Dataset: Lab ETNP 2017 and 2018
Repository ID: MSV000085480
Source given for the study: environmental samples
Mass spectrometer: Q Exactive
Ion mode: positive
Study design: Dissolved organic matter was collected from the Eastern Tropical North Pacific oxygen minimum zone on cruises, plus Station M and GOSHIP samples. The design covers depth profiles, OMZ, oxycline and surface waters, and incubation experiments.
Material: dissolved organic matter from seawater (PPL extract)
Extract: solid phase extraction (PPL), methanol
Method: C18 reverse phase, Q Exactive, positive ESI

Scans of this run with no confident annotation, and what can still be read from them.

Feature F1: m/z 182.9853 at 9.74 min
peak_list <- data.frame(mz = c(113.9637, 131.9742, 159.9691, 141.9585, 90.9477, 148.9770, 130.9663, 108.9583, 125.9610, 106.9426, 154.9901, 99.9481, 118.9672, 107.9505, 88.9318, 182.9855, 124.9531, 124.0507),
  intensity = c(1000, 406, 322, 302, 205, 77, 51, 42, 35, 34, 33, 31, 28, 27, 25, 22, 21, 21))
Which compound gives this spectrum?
Reads as inorganic or metal-containing ion. Estimated probability 0.80.

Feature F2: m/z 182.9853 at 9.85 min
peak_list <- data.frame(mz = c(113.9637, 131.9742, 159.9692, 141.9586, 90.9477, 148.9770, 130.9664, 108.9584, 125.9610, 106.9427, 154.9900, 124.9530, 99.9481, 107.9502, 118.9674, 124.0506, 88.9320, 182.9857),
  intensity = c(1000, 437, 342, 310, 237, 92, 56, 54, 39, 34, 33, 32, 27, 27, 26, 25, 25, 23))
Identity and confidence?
Reads as inorganic or metal-containing ion. Estimated probability 0.80.

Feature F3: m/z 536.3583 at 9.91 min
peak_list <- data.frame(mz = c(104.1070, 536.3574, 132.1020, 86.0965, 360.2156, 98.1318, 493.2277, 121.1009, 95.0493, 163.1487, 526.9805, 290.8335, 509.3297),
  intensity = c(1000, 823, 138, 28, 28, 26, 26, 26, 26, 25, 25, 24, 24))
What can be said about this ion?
Tentatively LDGCC 20:5, CCC=CCC=CCC=CCC=CCC=CCCCC(=O)OCC(O)COC(OCC[N+](C)(C)C)C(=O)[O-] or a related isomer (C30H49NO7, [M+H]+). This scan alone may not settle the call. Estimated probability 0.66.
Structure candidates for C30H49NO7 [M+H]+, most likely first: LDGCC 20:5, CCC=CCC=CCC=CCC=CCC=CCCCC(=O)OCC(O)COC(OCC[N+](C)(C)C)C(=O)[O-] 0.66; none of these 0.34
Peak assignments: m/z 536.3574 C30H50NO7+ (precursor); m/z 132.1020 C6H14NO2+; m/z 104.1070 C5H14NO+

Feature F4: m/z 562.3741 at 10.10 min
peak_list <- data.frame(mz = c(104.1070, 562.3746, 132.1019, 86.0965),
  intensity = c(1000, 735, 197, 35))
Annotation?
Tentatively LDGCC 22:6, CCC=CCC=CCC=CCC=CCC=CCC=CCCC(=O)OCC(O)COC(OCC[N+](C)(C)C)C(=O)[O-] or a related isomer (C32H51NO7, [M+H]+). Class: Glycerolipids. Estimated probability 0.67.
Structure candidates for C32H51NO7 [M+H]+, most likely first: LDGCC 22:6, CCC=CCC=CCC=CCC=CCC=CCC=CCCC(=O)OCC(O)COC(OCC[N+](C)(C)C)C(=O)[O-] 0.67; CCC=CCC=CCC=CCC=CCC=CCC=CCCC(=O)OC(CO)COC(OCC[N+](C)(C)C)C(=O)[O-] (in silico) 0.03; none of these 0.30
Peak assignments: m/z 562.3746 C32H52NO7+ (precursor); m/z 132.1019 C6H14NO2+; m/z 104.1070 C5H14NO+

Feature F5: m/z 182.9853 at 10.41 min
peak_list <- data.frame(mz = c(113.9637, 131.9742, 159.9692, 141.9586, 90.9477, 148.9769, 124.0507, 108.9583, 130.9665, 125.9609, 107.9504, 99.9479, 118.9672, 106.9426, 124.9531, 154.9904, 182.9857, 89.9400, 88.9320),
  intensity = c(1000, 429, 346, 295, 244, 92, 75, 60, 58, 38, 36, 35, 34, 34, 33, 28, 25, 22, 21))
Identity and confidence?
Likely iron adduct ion: FeC5H7N2O2+. Estimated probability 0.91.

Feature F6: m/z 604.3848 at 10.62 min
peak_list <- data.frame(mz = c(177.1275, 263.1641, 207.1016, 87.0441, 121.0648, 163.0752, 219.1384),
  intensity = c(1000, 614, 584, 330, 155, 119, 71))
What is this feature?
[M+NH4]+ of C34H50O8, probably Cc1cc(CCC(=O)OCCOCCOCCOC(=O)CCc2cc(C)c(O)c(C(C)(C)C)c2)cc(C(C)(C)C)c1O. Estimated probability 0.85.
Structure candidates for C34H50O8 [M+NH4]+, most likely first: Cc1cc(CCC(=O)OCCOCCOCCOC(=O)CCc2cc(C)c(O)c(C(C)(C)C)c2)cc(C(C)(C)C)c1O 0.85; none of these 0.15
Peak assignments: m/z 263.1641 C16H23O3+ (*CCOC(=O)CCc1cc(C)c(O)c(C(C)(C)C)c1); m/z 219.1384 C14H19O2+ (*C(=O)CCc1cc(C)c(O)c(C(C)(C)C)c1); m/z 207.1016 C12H15O3+; m/z 177.1275 C12H17O+ (*Cc1cc(C)c(O)c(C(C)(C)C)c1); m/z 163.0752 C10H11O2+; m/z 121.0648 C8H9O+; m/z 87.0441 C4H7O2+

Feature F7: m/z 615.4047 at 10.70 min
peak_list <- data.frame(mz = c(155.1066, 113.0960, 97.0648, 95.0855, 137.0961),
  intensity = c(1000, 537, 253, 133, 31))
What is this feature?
Ion formula probably C40H55O5+. Estimated probability 0.64.
Peak assignments: m/z 155.1066 C9H15O2+; m/z 113.0960 C7H13O+; m/z 97.0648 C6H9O+; m/z 95.0855 C7H11+

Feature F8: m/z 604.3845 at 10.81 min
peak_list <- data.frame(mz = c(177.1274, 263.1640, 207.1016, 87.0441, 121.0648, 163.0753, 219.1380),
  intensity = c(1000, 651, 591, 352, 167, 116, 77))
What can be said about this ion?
[M+NH4]+ of C34H50O8, probably Cc1cc(CCC(=O)OCCOCCOCCOC(=O)CCc2cc(C)c(O)c(C(C)(C)C)c2)cc(C(C)(C)C)c1O. Estimated probability 0.85.
Structure candidates for C34H50O8 [M+NH4]+, most likely first: Cc1cc(CCC(=O)OCCOCCOCCOC(=O)CCc2cc(C)c(O)c(C(C)(C)C)c2)cc(C(C)(C)C)c1O 0.85; none of these 0.15
Peak assignments: m/z 263.1640 C16H23O3+ (*CCOC(=O)CCc1cc(C)c(O)c(C(C)(C)C)c1); m/z 219.1380 C14H19O2+ (*C(=O)CCc1cc(C)c(O)c(C(C)(C)C)c1); m/z 207.1016 C12H15O3+; m/z 177.1274 C12H17O+ (*Cc1cc(C)c(O)c(C(C)(C)C)c1); m/z 163.0753 C10H11O2+; m/z 121.0648 C8H9O+; m/z 87.0441 C4H7O2+
